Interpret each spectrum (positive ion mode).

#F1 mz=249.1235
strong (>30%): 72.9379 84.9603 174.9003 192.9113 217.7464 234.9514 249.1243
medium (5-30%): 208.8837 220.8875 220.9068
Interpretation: Likely inorganic or metal-containing ion. This scan alone may not settle the call. Estimated probability 0.78. The spectrum may be mixed. Eluted at 4.5 min. Collision energy 40.

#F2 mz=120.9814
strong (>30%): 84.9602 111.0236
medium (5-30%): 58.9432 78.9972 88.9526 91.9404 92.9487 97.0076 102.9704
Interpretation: Likely inorganic or metal-containing ion. Estimated probability 0.80. The spectrum may be mixed. Eluted at 4.5 min. Collision energy 40.

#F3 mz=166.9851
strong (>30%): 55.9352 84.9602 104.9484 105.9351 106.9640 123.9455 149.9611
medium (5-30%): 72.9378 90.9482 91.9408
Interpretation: Likely inorganic or metal-containing ion. Estimated probability 0.80. Eluted at 4.5 min. Collision energy 40.

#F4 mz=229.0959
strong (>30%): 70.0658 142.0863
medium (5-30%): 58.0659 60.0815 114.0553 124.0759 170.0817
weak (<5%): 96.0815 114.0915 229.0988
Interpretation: Fragments with one fitting formula: 170.0817 C8H12NO3+, 124.0759 C7H10NO+, 114.0553 C5H8NO2+, 70.0658 C4H8N+, 60.0815 C3H10N+, 58.0659 C3H8N+. Often a marker: 70.0658 (proline immonium); isomers are possible. The spectrum may be mixed. Eluted at 4.5 min. Collision energy 40.

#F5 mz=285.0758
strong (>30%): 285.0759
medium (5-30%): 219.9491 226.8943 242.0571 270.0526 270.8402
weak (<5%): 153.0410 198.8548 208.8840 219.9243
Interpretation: Tentatively Genkwanin, COc1cc(O)c2c(=O)cc(-c3ccc(O)cc3)oc2c1 or a related isomer (C16H12O5, [M+H]+). Eluted at 4.5 min. Collision energy 40.

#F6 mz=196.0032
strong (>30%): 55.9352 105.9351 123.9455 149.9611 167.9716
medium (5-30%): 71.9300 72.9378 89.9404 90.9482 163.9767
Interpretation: Likely inorganic or metal-containing ion. Estimated probability 0.80. Eluted at 4.5 min. Collision energy 40.

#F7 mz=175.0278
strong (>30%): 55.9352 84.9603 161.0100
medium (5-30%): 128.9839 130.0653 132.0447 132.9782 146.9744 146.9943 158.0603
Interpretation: Likely inorganic or metal-containing ion. Estimated probability 0.80. The spectrum may be mixed. Eluted at 4.5 min. Collision energy 40.

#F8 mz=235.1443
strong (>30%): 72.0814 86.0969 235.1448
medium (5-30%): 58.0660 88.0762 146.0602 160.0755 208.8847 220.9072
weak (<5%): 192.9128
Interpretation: Tentative composition C13H19N2O2+. This ion alone may not settle the call. Estimated probability 0.77. The spectrum may be mixed. Eluted at 4.5 min. Collision energy 40.
Peaks: 235.1448 C13H19N2O2+ precursor; 160.0755 C10H10NO+ (C3H9NO lost); 146.0602 C9H8NO+ (C4H11NO lost); 88.0762 C4H10NO+; 86.0969 C5H12N+; 72.0814 C4H10N+; 58.0660 C3H8N+

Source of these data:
Organism or sample type: Triticum aestivum
Instrument: Thermo Q Exactive HF-X Orbitrap
This injection: method: positive polarity, C18; extract: 80% methanol; material: grain; strain: Zhengmai 7698; sample source: wheat grains; chromatography: Reversed phase; Thermo Hypersil GOLD C18 (100 x 2.1mm, 1.9um)
Project: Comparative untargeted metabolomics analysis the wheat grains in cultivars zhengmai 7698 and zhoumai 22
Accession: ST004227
